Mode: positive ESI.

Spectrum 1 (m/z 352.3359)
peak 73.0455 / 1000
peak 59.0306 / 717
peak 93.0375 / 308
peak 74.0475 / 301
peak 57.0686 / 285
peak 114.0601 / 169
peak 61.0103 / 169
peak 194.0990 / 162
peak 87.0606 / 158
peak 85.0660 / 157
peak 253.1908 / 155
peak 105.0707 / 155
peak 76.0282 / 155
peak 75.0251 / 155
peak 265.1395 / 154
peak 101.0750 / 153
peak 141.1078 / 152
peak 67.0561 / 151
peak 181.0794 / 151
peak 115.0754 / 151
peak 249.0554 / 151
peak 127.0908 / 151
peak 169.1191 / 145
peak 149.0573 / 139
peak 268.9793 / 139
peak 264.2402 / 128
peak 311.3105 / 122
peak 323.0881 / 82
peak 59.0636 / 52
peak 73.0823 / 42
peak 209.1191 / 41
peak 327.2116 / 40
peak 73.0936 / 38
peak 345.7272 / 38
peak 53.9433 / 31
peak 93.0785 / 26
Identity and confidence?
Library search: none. Formula: undetermined. By mass alone: 115.0754 C6H11O2+, 57.0686 C4H9+. RT = 25.6 min

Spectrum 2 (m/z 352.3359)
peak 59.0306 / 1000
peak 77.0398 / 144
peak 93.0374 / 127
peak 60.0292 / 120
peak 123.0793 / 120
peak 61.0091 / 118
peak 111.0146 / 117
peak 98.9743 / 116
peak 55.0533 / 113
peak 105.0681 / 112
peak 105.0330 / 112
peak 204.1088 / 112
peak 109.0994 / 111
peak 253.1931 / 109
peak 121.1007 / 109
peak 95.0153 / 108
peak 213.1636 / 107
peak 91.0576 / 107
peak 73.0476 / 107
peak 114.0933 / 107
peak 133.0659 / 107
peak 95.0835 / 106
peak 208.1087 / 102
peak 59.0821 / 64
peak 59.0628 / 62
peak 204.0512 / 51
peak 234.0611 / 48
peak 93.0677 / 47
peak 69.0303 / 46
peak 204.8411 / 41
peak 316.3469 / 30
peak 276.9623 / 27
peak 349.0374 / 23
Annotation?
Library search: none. Formula: undetermined. By mass alone: 121.1007 C9H13+, 55.0533 C4H7+. RT = 25.6 min

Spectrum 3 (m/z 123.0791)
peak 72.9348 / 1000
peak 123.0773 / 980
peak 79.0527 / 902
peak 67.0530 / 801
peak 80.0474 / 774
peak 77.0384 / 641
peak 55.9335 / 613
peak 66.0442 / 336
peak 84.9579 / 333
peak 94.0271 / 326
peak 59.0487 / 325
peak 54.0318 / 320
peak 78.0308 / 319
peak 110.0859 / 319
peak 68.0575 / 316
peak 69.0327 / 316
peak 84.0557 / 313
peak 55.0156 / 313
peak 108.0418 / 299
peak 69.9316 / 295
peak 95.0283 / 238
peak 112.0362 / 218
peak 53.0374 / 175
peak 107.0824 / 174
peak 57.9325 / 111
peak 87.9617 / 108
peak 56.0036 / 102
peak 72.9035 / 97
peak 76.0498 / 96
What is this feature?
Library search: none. Formula: undetermined. Precursor loses C2H6O to 77.0384. By mass alone: 77.0384 C6H5+, 67.0530 C5H7+, 59.0487 C3H7O+, 53.0374 C4H5+. RT = 25.7 min

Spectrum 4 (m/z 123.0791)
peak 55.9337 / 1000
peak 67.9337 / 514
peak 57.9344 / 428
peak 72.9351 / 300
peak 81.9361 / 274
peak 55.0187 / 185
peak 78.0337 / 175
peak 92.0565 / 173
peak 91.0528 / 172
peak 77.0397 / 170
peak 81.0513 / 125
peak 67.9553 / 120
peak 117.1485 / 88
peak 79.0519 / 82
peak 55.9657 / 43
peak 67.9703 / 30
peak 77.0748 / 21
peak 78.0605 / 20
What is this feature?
Ion formula probably C8H11O+. This scan alone may not settle the call. Much of the strong signal is not assigned to this ion. RT = 25.7 min

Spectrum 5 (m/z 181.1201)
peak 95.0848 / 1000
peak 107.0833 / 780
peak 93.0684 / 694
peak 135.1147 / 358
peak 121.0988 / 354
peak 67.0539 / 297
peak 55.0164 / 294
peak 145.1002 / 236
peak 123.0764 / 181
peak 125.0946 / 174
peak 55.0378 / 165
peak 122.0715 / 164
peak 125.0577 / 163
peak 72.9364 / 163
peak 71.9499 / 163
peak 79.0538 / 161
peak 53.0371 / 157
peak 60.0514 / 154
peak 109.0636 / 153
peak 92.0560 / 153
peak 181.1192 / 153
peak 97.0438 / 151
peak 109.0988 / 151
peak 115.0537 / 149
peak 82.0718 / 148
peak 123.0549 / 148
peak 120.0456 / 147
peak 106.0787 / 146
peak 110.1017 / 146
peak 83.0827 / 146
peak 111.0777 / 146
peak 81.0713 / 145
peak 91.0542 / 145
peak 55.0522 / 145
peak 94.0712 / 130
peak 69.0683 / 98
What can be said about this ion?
C11H17O2+; most likely C11H16O2 as [M+H]+. No structure assigned. RT = 25.7 min.
Peak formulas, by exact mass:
  181.1192 C11H17O2+ (precursor)
  145.1002 C11H13+ loss of 2 H2O
  135.1147 C10H15+ loss of CH2O2
  125.0946 C8H13O+ loss of C3H4O
  125.0577 C7H9O2+ loss of C4H8
  122.0715 C8H10O+•
  115.0537 C9H7+ loss of C2H10O2
  109.0636 C7H9O+ loss of C4H8O
  95.0848 C7H11+ loss of C4H6O2
  93.0684 C7H9+ loss of C4H8O2
  91.0542 C7H7+ loss of C4H10O2
  79.0538 C6H7+
  69.0683 C5H9+
  67.0539 C5H7+
  55.0164 C3H3O+
  53.0371 C4H5+
Ranked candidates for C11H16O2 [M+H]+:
  Dihydroactinidiolide, CC1(C)CCCC2(C)OC(=O)C=C12 0.45
  other 0.55

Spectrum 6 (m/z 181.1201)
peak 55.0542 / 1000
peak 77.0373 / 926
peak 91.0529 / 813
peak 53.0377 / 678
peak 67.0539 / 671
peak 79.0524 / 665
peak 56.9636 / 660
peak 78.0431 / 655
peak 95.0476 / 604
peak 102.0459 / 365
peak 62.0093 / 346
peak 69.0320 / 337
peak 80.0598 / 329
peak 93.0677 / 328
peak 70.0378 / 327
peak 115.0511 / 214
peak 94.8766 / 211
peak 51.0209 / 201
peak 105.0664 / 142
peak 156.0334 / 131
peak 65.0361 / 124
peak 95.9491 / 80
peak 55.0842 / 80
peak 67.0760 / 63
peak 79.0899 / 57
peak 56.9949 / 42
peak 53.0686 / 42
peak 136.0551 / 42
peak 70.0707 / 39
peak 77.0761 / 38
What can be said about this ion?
C11H17O2+; most likely C11H16O2 as [M+H]+. No structure assigned. This scan alone may not settle the call. RT = 25.7 min.
Peak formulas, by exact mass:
  102.0459 C8H6+•
  95.0476 C6H7O+ loss of C5H10O
  91.0529 C7H7+ loss of C4H10O2
  77.0373 C6H5+
  69.0320 C4H5O+
  67.0539 C5H7+
  55.0542 C4H7+
  53.0377 C4H5+
Ranked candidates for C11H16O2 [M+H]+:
  Dihydroactinidiolide, CC1(C)CCCC2(C)OC(=O)C=C12 0.13
  4-(4-methylpent-3-enyl)-2,3-dihydropyran-6-one, CC(C)=CCCC1=CC(=O)OCC1 0.05
  other 0.82

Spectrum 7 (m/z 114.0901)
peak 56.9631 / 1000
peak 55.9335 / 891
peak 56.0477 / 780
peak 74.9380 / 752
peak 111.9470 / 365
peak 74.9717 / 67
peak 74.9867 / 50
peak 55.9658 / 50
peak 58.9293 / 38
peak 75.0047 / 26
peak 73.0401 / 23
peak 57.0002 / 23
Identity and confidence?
Ion formula probably C6H12NO+. This scan alone may not settle the call. Much of the strong signal is not assigned to this ion. RT = 25.7 min

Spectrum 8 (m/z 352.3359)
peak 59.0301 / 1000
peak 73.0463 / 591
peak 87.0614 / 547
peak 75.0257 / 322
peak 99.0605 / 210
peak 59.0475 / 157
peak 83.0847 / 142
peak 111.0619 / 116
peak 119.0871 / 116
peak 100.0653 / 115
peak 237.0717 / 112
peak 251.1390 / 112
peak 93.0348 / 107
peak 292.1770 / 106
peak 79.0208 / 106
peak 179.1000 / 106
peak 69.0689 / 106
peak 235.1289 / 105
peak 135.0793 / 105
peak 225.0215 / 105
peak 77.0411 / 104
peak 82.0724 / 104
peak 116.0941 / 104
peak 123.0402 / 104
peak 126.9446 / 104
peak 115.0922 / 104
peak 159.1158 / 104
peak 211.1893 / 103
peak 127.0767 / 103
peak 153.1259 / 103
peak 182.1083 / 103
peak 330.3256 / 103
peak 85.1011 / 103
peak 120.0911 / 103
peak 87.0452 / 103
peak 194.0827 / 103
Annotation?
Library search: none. Formula: undetermined. By mass alone: 85.1011 C6H13+, 83.0847 C6H11+, 69.0689 C5H9+. RT = 25.7 min

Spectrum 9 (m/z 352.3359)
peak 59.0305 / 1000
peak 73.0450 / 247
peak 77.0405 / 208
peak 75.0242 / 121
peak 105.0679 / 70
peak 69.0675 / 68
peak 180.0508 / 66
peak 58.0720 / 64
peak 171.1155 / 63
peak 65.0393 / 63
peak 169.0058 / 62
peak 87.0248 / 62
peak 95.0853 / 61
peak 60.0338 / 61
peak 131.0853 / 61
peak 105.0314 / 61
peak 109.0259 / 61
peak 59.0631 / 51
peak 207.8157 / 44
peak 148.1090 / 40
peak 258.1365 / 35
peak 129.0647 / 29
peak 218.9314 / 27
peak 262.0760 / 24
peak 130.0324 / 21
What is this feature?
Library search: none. Formula: undetermined. By mass alone: 131.0853 C10H11+, 95.0853 C7H11+. RT = 25.8 min

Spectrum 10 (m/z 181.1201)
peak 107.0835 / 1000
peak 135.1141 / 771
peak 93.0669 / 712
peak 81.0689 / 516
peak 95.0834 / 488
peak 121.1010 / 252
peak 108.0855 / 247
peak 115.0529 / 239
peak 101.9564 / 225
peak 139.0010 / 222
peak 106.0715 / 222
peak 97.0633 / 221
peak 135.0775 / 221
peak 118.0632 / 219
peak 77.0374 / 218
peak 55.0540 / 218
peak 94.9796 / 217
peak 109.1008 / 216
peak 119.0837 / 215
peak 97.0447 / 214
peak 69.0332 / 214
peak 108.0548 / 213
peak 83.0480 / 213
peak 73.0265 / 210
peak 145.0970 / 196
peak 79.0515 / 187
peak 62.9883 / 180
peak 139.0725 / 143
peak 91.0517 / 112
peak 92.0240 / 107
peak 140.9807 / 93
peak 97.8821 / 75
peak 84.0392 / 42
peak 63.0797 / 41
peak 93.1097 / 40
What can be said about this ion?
The ion is C11H17O2+. Much of the strong signal is not assigned to this ion. RT = 25.8 min

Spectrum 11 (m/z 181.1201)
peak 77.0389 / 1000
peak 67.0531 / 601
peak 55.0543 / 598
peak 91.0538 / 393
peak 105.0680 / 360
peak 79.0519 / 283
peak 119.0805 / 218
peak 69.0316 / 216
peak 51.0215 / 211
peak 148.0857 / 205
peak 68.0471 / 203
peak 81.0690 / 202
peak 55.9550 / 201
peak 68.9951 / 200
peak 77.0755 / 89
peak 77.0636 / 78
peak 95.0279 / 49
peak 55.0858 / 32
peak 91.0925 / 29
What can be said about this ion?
C11H17O2+; most likely C11H16O2 as [M+H]+. No structure assigned. RT = 25.8 min.
Peak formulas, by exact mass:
  105.0680 C8H9+ loss of C3H8O2
  91.0538 C7H7+ loss of C4H10O2
  81.0690 C6H9+
  77.0389 C6H5+
  67.0531 C5H7+
  55.0543 C4H7+
  51.0215 C4H3+

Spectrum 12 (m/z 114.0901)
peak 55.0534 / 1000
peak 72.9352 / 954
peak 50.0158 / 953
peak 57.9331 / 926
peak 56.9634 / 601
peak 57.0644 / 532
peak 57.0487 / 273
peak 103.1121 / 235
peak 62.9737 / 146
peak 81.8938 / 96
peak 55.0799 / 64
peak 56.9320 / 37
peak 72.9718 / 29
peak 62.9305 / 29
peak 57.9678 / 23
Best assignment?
Ion formula probably C6H12NO+. Much of the strong signal is not assigned to this ion. RT = 25.8 min

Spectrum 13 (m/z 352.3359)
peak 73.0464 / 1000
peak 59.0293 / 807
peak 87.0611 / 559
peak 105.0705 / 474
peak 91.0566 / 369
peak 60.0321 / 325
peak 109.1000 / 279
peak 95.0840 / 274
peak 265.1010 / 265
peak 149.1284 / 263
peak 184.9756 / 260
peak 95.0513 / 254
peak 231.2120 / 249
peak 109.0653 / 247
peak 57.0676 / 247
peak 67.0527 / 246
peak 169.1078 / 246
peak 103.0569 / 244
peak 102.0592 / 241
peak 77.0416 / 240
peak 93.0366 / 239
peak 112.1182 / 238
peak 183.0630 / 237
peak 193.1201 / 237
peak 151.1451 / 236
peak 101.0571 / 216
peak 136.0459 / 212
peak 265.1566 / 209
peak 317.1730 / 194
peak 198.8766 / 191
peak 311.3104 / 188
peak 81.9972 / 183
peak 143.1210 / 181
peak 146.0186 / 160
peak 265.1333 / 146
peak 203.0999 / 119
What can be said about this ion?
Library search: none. Formula: undetermined. By mass alone: 109.1000 C8H13+, 95.0840 C7H11+. RT = 25.8 min

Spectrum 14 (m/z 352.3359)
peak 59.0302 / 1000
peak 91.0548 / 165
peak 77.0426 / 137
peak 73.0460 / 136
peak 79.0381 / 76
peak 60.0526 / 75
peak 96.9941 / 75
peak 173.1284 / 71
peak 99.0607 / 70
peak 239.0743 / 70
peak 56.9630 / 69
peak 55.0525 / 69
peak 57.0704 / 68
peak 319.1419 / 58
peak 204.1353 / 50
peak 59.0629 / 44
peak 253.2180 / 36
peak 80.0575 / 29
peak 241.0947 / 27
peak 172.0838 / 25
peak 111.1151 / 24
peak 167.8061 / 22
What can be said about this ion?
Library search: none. Formula: undetermined. By mass alone: 79.0381 C2H7O3+, 57.0704 C4H9+. RT = 25.8 min

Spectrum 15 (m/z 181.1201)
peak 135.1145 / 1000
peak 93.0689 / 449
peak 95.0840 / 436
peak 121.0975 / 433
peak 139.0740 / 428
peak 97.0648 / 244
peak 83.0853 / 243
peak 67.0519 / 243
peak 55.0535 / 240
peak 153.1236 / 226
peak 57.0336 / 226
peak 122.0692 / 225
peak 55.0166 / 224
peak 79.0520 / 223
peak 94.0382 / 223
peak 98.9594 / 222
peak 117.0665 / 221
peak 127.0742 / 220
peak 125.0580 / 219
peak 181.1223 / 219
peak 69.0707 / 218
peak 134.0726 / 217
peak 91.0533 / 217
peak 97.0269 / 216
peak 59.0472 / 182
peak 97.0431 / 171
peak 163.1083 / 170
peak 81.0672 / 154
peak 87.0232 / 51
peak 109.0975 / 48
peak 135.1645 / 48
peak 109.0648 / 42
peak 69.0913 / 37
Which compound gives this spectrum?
The ion is C11H17O2+. RT = 25.9 min

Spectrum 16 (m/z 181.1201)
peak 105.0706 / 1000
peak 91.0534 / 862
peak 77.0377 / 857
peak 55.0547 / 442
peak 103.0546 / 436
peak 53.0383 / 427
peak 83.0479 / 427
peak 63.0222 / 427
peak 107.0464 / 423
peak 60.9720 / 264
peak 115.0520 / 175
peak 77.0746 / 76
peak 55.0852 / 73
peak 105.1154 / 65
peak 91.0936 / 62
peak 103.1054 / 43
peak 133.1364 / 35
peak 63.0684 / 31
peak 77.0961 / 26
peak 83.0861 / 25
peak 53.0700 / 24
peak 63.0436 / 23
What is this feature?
Ion formula probably C11H17O2+. RT = 25.9 min.
Peak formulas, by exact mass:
  91.0534 C7H7+ loss of C4H10O2
  83.0479 C5H7O+ loss of C6H10O
  77.0377 C6H5+
  63.0222 C5H3+
  55.0547 C4H7+
  53.0383 C4H5+

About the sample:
Organism or sample type: Brachypodium distachyon
Mass spectrometer: 6520 Quadrupole Time-of-Flight LC/MS
Study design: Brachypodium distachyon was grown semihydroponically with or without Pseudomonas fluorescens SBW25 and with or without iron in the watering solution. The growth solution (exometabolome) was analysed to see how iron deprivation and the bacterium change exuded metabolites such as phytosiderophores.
Sample: material: plant growth solution; strain: Bd21 and SBW25
Dataset: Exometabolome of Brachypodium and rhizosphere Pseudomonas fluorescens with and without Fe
